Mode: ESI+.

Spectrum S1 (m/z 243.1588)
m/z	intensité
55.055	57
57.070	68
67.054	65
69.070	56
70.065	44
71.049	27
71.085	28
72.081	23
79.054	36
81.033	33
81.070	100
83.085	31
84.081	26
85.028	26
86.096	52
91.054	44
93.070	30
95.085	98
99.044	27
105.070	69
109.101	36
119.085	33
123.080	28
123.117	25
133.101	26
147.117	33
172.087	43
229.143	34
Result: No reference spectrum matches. No confident formula. By mass alone: 172.087 C10H10N3+, 123.117 C9H15+, 123.080 C8H11O+, 109.101 C8H13+, 99.044 C5H7O2+, 95.085 C7H11+, 93.070 C7H9+, 86.096 C5H12N+, 85.028 C4H5O2+, 84.081 C5H10N+, 83.085 C6H11+, 81.070 C6H9+, 81.033 C5H5O+, 79.054 C6H7+, 72.081 C4H10N+, 71.085 C5H11+, 71.049 C4H7O+, 70.065 C4H8N+, 69.070 C5H9+, 67.054 C5H7+, 57.070 C4H9+, 55.055 C4H7+. Possible markers: 86.096 (leucine or isoleucine immonium), 84.081 (lysine or pipecolate immonium), 70.065 (proline immonium). Retention time: 11 s.

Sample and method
Organism or sample type: Mus musculus
Instrument: Q Exactive
This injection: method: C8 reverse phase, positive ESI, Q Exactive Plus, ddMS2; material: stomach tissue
Data set: Mice GIMap Stomach Positive
